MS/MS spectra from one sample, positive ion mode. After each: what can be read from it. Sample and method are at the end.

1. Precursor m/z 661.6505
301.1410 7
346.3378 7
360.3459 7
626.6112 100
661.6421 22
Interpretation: Best ion formula, uncertain: C44H85O3+. Another ion of the same compound would help confirm this. Elutes at 9.1 min.

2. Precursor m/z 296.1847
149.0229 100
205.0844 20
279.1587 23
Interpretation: Likely Dibutyl phthalate, CCCCOC(=O)c1ccccc1C(=O)OCCCC or a close isomer (C16H22O4, [M+NH4]+). Estimated probability 0.90. Elutes at 7.5 min.
Fragment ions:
  m/z 149.0229 C8H5O3+
  m/z 279.1587 C16H23O4+ (NH3 lost)
Possible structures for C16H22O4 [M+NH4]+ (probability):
  Dibutyl phthalate, CCCCOC(=O)c1ccccc1C(=O)OCCCC 0.45
  Diisobutyl phthalate, CC(C)COC(=O)c1ccccc1C(=O)OCC(C)C 0.03
  not listed 0.52

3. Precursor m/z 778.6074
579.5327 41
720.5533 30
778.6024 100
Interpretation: Best ion formula, uncertain: C44H86NNaO6P+. Another ion of the same compound would help confirm this. Elutes at 7.3 min.

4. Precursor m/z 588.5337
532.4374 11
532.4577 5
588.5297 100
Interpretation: Ion formula C36H71NNaO3+; adduct and structure open. Another ion of the same compound would help confirm this. Elutes at 7.5 min.

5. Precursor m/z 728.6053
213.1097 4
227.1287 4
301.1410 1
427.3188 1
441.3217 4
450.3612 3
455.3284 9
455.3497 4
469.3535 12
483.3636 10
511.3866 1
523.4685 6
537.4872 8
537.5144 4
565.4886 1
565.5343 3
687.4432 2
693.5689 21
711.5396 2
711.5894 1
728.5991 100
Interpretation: Best ion formula, uncertain: C42H82NO8+. Elutes at 7.0 min.
Fragment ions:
  m/z 227.1287 C12H19O4+
  m/z 301.1410 C18H21O4+
  m/z 441.3217 C25H45O6+
  m/z 469.3535 C27H49O6+
  m/z 523.4685 C33H63O4+
  m/z 537.4872 C34H65O4+
  m/z 565.5343 C40H69O+
  m/z 693.5689 C42H77O7+ (H2O + NH3 lost)
  m/z 728.5991 precursor

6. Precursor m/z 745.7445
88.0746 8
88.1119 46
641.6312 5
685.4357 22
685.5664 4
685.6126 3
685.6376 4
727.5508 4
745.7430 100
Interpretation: Fragments with one fitting formula: 88.1119 C5H14N+, 88.0746 C4H10NO+. Elutes at 9.3 min.

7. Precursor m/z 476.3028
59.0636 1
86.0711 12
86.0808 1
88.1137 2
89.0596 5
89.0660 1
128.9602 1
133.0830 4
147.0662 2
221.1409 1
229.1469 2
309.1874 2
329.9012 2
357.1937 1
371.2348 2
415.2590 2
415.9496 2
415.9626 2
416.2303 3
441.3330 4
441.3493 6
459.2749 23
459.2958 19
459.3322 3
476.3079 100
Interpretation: Mass differences fit NH3 to 459.2749. Fragments with one fitting formula: 89.0596 C4H9O2+. Often a marker: 89.0596 (polyethylene glycol unit); isomers are possible. Elutes at 8.7 min.

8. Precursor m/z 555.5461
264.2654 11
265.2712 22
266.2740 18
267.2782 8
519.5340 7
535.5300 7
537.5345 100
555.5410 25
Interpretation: Mass differences fit H2O to 537.5345. Ranked ion formulas (unconfirmed): C34H71N2O3+ (41% of fragment height). The first would be C34H70N2O3 as [M+H]+. Elutes at 7.1 min.

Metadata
Sample metadata: method: positive mode QTOF; material: lipid standards; run type: standard
Project: Metabolomics Workbench ST000680 - GNPS - Functional genomics study on Non Alcoholic fatty liver disease (NAFLD) - part III
Accession: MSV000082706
